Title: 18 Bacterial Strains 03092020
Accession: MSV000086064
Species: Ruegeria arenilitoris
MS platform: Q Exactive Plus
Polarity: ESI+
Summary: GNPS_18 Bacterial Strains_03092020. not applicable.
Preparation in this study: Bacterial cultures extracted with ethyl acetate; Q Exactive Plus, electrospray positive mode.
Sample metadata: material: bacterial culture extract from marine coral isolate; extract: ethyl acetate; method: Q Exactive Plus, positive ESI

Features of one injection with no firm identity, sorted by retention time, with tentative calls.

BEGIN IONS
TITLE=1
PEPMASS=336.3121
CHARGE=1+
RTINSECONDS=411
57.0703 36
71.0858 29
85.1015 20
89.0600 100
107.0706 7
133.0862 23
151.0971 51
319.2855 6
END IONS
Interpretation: [M+NH4]+ of C18H38O4; probably Triethylene Glycol Monododecyl Ether, CCCCCCCCCCCCOCCOCCOCCO or a near isomer.
Possible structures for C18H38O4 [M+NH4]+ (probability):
- Triethylene Glycol Monododecyl Ether, CCCCCCCCCCCCOCCOCCOCCO (79%)
- 2-[2-[2-(10-methylundecoxy)ethoxy]ethoxy]ethanol, CC(C)CCCCCCCCCOCCOCCOCCO (3%)
- something else (18%)
Fragment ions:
- 319.2855 = C18H39O4+ loss of NH3
- 151.0971 = C6H15O4+
- 107.0706 = C4H11O3+
- 85.1015 = C6H13+
- 71.0858 = C5H11+
- 57.0703 = C4H9+

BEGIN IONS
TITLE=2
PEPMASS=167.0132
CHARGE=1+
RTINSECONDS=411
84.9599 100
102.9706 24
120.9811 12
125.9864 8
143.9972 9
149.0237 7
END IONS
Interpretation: Likely inorganic or metal-containing ion.

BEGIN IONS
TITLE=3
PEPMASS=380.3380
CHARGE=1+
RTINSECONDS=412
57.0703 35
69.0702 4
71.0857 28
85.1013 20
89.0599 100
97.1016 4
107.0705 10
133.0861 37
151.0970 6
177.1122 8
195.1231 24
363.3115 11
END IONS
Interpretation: [M+NH4]+ of C20H42O5; probably 3,6,9,12-Tetraoxatetracosan-1-ol, CCCCCCCCCCCCOCCOCCOCCOCCO or a near isomer.
Possible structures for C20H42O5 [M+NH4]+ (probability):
- 3,6,9,12-Tetraoxatetracosan-1-ol, CCCCCCCCCCCCOCCOCCOCCOCCO (80%)
- 2-[2-[2-[2-(5-methylundecoxy)ethoxy]ethoxy]ethoxy]ethanol, CCCCCCC(C)CCCCOCCOCCOCCOCCO (5%)
- something else (15%)
Fragment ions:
- 363.3115 = C20H43O5+ loss of NH3
- 195.1231 = C8H19O5+
- 151.0970 = C6H15O4+
- 107.0705 = C4H11O3+
- 97.1016 = C7H13+
- 85.1013 = C6H13+
- 71.0857 = C5H11+
- 69.0702 = C5H9+
- 57.0703 = C4H9+

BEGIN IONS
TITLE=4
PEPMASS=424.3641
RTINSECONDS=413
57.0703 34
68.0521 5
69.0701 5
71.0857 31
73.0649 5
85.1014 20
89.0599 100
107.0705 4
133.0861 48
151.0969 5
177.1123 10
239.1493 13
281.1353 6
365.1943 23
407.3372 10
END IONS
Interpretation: [M+NH4]+ of C22H46O6; a weak lead is Laureth-5, CCCCCCCCCCCCOCCOCCOCCOCCOCCO or something close to it.
Possible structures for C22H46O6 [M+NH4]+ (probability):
- Laureth-5, CCCCCCCCCCCCOCCOCCOCCOCCOCCO (68%)
- CCCCCC(C)CCCCCOCCOCCOCCOCCOCCO (7%)
- CCCCCCCCC(C)CCOCCOCCOCCOCCOCCO (6%)
- CCCCCCC(C)CCCCOCCOCCOCCOCCOCCO (3%)
- something else (16%)
Fragment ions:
- 407.3372 = C22H47O6+ loss of NH3
- 239.1493 = C10H23O6+
- 151.0969 = C6H15O4+
- 107.0705 = C4H11O3+
- 85.1014 = C6H13+
- 73.0649 = C4H9O+
- 71.0857 = C5H11+
- 69.0701 = C5H9+
- 57.0703 = C4H9+

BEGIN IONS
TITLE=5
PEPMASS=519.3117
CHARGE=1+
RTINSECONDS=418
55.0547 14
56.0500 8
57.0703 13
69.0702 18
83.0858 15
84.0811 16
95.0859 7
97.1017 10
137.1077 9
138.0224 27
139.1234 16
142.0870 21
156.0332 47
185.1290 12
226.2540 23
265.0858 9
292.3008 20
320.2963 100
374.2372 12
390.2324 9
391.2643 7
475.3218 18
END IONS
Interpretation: Neutral losses: CO2 to 475.3218. Fragments with one fitting formula: 142.0870 C7H12NO2+, 139.1234 C8H15N2+, 137.1077 C8H13N2+, 97.1017 C7H13+, 95.0859 C7H11+, 84.0811 C5H10N+, 83.0858 C6H11+, 69.0702 C5H9+, 57.0703 C4H9+, 56.0500 C3H6N+, 55.0547 C4H7+. Often a marker: 84.0811 (lysine or pipecolate immonium); isomers are possible. Candidate ion formulas, none certain: C26H43N6O3S+ (100% of fragment height).

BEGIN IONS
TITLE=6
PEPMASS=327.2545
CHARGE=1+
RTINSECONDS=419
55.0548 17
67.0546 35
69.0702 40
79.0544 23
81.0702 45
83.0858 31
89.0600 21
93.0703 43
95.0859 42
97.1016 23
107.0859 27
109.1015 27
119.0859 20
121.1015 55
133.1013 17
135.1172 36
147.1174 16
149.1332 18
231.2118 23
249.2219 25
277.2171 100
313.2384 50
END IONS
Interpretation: Likely formula C19H34O4 ([M+H]+, ion C19H35O4+).
Fragment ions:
- 313.2384 = C18H33O4+ loss of CH2
- 277.2171 = C18H29O2+ loss of CH6O2
- 249.2219 = C17H29O+ loss of C2H6O3
- 231.2118 = C17H27+ loss of C2H8O4
- 149.1332 = C11H17+
- 147.1174 = C11H15+
- 135.1172 = C10H15+
- 133.1013 = C10H13+
- 121.1015 = C9H13+
- 119.0859 = C9H11+
- 109.1015 = C8H13+
- 107.0859 = C8H11+
- 97.1016 = C7H13+
- 95.0859 = C7H11+
- 93.0703 = C7H9+
- 83.0858 = C6H11+
- 81.0702 = C6H9+
- 79.0544 = C6H7+
- 69.0702 = C5H9+
- 67.0546 = C5H7+
- 55.0548 = C4H7+

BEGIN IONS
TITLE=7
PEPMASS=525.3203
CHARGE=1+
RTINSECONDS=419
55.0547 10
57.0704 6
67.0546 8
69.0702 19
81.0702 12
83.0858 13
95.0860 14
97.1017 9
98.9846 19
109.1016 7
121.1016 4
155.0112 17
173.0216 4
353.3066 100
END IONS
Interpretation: Tentatively the lipid LPG 19:1 (C25H49O9P, [M+H]+).
Fragment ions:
- 353.3066 = C22H41O3+
- 173.0216 = C3H10O6P+
- 155.0112 = C3H8O5P+
- 121.1016 = C9H13+
- 109.1016 = C8H13+
- 98.9846 = H4O4P+
- 97.1017 = C7H13+
- 95.0860 = C7H11+
- 83.0858 = C6H11+
- 81.0702 = C6H9+
- 69.0702 = C5H9+
- 67.0546 = C5H7+
- 57.0704 = C4H9+
- 55.0547 = C4H7+

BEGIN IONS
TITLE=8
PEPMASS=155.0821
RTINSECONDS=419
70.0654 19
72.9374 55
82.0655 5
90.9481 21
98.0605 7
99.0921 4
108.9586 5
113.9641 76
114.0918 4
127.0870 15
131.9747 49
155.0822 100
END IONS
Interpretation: Composition C7H11N2O2+; not identified further. Some main peaks are unassigned, so the spectrum may be mixed.

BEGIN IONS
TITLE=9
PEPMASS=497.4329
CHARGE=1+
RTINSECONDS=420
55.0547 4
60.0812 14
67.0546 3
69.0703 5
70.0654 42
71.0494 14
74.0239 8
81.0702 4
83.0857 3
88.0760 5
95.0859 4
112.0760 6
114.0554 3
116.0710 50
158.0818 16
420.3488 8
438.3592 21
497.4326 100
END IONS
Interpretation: Ion formula probably C29H57N2O4+.
Fragment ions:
- 497.4326 = C29H57N2O4+ precursor
- 438.3592 = C26H48NO4+ loss of C3H9N
- 420.3488 = C26H46NO3+ loss of C3H11NO
- 158.0818 = C7H12NO3+
- 116.0710 = C5H10NO2+
- 114.0554 = C5H8NO2+
- 112.0760 = C6H10NO+
- 95.0859 = C7H11+
- 88.0760 = C4H10NO+
- 83.0857 = C6H11+
- 81.0702 = C6H9+
- 74.0239 = C2H4NO2+
- 71.0494 = C4H7O+
- 70.0654 = C4H8N+
- 69.0703 = C5H9+
- 67.0546 = C5H7+
- 60.0812 = C3H10N+
- 55.0547 = C4H7+

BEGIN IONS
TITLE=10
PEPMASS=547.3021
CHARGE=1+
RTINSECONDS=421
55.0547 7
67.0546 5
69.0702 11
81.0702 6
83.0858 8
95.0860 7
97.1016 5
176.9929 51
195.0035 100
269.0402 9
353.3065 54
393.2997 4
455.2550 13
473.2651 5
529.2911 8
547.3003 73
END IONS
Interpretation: Tentatively the lipid LPG 19:1 (C25H49O9P, [M+Na]+).
Fragment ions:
- 547.3003 = C25H49NaO9P+ precursor
- 529.2911 = C25H47NaO8P+ loss of H2O
- 353.3065 = C22H41O3+
- 269.0402 = C6H15NaO8P+
- 195.0035 = C3H9NaO6P+
- 176.9929 = C3H7NaO5P+
- 97.1016 = C7H13+
- 95.0860 = C7H11+
- 83.0858 = C6H11+
- 81.0702 = C6H9+
- 69.0702 = C5H9+
- 67.0546 = C5H7+
- 55.0547 = C4H7+

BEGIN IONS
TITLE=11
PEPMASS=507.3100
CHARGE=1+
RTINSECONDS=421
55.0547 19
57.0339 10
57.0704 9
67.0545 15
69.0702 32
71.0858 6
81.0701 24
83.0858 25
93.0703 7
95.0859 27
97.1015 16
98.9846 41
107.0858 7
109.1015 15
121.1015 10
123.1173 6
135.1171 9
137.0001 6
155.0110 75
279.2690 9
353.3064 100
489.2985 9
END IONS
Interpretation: Ion formula probably C25H48O8P+. This ion alone may not settle the call.
Fragment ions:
- 489.2985 = C25H46O7P+ loss of H2O
- 353.3064 = C22H41O3+
- 279.2690 = C19H35O+
- 155.0110 = C3H8O5P+
- 137.0001 = C3H6O4P+
- 135.1171 = C10H15+
- 123.1173 = C9H15+
- 121.1015 = C9H13+
- 109.1015 = C8H13+
- 107.0858 = C8H11+
- 98.9846 = H4O4P+
- 97.1015 = C7H13+
- 95.0859 = C7H11+
- 93.0703 = C7H9+
- 83.0858 = C6H11+
- 81.0701 = C6H9+
- 71.0858 = C5H11+
- 69.0702 = C5H9+
- 67.0545 = C5H7+
- 57.0704 = C4H9+
- 57.0339 = C3H5O+
- 55.0547 = C4H7+

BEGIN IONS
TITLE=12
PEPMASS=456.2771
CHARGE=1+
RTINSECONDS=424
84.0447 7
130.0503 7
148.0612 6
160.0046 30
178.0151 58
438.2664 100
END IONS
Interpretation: Neutral losses: H2O to 438.2664. Fragments with one fitting formula: 130.0503 C5H8NO3+, 84.0447 C4H6NO+.

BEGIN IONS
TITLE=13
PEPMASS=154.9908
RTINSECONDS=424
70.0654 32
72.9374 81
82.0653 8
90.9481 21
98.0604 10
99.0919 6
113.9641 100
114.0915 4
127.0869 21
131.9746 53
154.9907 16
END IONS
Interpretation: Likely iron adduct ion: FeC4H7N2O+.

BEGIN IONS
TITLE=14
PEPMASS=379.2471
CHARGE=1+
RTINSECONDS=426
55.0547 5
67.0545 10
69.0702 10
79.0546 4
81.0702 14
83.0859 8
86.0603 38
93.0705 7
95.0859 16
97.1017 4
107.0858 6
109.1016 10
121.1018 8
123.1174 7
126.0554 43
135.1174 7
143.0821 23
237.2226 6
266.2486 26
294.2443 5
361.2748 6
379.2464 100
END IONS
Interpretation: Ion formula probably C22H35O5+.

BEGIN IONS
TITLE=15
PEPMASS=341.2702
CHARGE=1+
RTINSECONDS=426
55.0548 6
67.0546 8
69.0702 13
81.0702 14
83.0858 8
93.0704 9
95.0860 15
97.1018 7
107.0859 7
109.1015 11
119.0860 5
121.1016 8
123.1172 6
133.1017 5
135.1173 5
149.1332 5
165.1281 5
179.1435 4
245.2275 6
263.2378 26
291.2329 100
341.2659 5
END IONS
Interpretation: Likely formula C20H36O4 ([M+H]+, ion C20H37O4+).
Fragment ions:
- 341.2659 = C20H37O4+ precursor
- 291.2329 = C19H31O2+ loss of CH6O2
- 263.2378 = C18H31O+ loss of C2H6O3
- 245.2275 = C18H29+ loss of C2H8O4
- 179.1435 = C12H19O+
- 165.1281 = C11H17O+
- 149.1332 = C11H17+
- 135.1173 = C10H15+
- 133.1017 = C10H13+
- 123.1172 = C9H15+
- 121.1016 = C9H13+
- 119.0860 = C9H11+
- 109.1015 = C8H13+
- 107.0859 = C8H11+
- 97.1018 = C7H13+
- 95.0860 = C7H11+
- 93.0704 = C7H9+
- 83.0858 = C6H11+
- 81.0702 = C6H9+
- 69.0702 = C5H9+
- 67.0546 = C5H7+
- 55.0548 = C4H7+

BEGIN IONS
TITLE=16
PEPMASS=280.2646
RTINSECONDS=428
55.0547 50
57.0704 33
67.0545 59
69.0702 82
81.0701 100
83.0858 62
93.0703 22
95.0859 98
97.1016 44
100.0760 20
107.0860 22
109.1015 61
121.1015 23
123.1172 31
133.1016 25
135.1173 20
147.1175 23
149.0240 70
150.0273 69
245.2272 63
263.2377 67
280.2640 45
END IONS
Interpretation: Tentatively the lipid FA 18:2 amide (C18H33NO, [M+H]+).
Fragment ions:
- 280.2640 = C18H34NO+ precursor
- 263.2377 = C18H31O+ loss of NH3
- 245.2272 = C18H29+ loss of H2O + NH3
- 147.1175 = C11H15+
- 135.1173 = C10H15+
- 133.1016 = C10H13+
- 123.1172 = C9H15+
- 121.1015 = C9H13+
- 109.1015 = C8H13+
- 107.0860 = C8H11+
- 100.0760 = C5H10NO+
- 97.1016 = C7H13+
- 95.0859 = C7H11+
- 93.0703 = C7H9+
- 83.0858 = C6H11+
- 81.0701 = C6H9+
- 69.0702 = C5H9+
- 67.0545 = C5H7+
- 57.0704 = C4H9+
- 55.0547 = C4H7+

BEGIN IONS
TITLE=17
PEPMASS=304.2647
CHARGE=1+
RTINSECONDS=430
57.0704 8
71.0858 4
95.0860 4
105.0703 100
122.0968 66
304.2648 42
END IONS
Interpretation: [M+H]+ of C20H33NO; probably Phenylethylamide 303.3, CCCCCCCCCCCC(=O)NCCc1ccccc1 or a near isomer. Likely class: Fatty Acyls.
Possible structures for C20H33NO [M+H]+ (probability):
- Phenylethylamide 303.3, CCCCCCCCCCCC(=O)NCCc1ccccc1 (77%)
- something else (23%)
Fragment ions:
- 304.2648 = C20H34NO+ precursor
- 122.0968 = C8H12N+
- 105.0703 = C8H9+
- 95.0860 = C7H11+
- 71.0858 = C5H11+
- 57.0704 = C4H9+

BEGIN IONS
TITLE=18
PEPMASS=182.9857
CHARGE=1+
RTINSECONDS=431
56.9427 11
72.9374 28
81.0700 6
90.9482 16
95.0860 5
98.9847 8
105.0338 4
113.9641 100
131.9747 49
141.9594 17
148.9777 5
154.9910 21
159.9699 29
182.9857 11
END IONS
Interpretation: Likely inorganic or metal-containing ion. This scan alone may not settle the call.

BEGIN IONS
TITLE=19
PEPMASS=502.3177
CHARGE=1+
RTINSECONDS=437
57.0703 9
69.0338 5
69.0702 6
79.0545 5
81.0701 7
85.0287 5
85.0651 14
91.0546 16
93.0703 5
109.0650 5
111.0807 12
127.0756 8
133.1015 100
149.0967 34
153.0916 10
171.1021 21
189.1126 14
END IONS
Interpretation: [M+NH4]+ of C29H40O6, probably CCCc1ccc(C2OC(C(O)CO)C3OC(c4ccc(CCC)cc4)OC(CCC)C3O2)cc1. Likely class: Benzene and substituted derivatives.
Possible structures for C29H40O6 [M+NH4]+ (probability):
- CCCc1ccc(C2OC(C(O)CO)C3OC(c4ccc(CCC)cc4)OC(CCC)C3O2)cc1 (81%)
- something else (19%)
Fragment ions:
- 189.1126 = C9H17O4+
- 171.1021 = C9H15O3+
- 153.0916 = C9H13O2+
- 149.0967 = C10H13O+
- 133.1015 = C10H13+
- 127.0756 = C7H11O2+
- 111.0807 = C7H11O+
- 109.0650 = C7H9O+
- 93.0703 = C7H9+
- 91.0546 = C7H7+ benzyl/tropylium
- 85.0651 = C5H9O+
- 85.0287 = C4H5O2+
- 81.0701 = C6H9+
- 79.0545 = C6H7+
- 69.0702 = C5H9+
- 69.0338 = C4H5O+
- 57.0703 = C4H9+

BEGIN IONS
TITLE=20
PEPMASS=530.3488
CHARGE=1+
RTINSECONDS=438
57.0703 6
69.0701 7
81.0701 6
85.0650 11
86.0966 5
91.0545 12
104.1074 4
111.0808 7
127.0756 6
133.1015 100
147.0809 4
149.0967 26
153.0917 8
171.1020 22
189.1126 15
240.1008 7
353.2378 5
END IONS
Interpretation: Likely formula C31H44O6 ([M+NH4]+, ion C31H48NO6+). Likely class: Benzene and substituted derivatives.
Fragment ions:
- 240.1008 = C15H14NO2+
- 189.1126 = C9H17O4+
- 171.1020 = C9H15O3+
- 153.0917 = C9H13O2+
- 149.0967 = C10H13O+
- 147.0809 = C10H11O+
- 133.1015 = C10H13+
- 127.0756 = C7H11O2+
- 111.0808 = C7H11O+
- 91.0545 = C7H7+
- 85.0650 = C5H9O+
- 81.0701 = C6H9+
- 69.0701 = C5H9+
- 57.0703 = C4H9+

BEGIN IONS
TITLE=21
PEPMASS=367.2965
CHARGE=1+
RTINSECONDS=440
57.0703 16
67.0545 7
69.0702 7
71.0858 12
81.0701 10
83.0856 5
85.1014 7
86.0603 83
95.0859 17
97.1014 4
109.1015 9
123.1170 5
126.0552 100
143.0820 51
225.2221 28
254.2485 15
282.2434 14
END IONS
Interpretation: Ion formula probably C19H44O4P+. May be an in-source fragment. Some main peaks are unassigned, so the spectrum may be mixed.

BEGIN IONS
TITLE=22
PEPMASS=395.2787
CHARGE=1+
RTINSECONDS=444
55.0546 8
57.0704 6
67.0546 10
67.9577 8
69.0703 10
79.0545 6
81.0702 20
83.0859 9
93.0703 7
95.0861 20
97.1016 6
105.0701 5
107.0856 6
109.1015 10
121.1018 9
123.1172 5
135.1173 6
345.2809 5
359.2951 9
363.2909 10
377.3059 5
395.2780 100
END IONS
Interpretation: Fragments with one fitting formula: 135.1173 C10H15+, 123.1172 C9H15+, 121.1018 C9H13+, 109.1015 C8H13+, 107.0856 C8H11+, 105.0701 C8H9+, 97.1016 C7H13+, 95.0861 C7H11+, 93.0703 C7H9+, 83.0859 C6H11+, 81.0702 C6H9+, 79.0545 C6H7+, 69.0703 C5H9+, 67.0546 C5H7+, 57.0704 C4H9+, 55.0546 C4H7+.
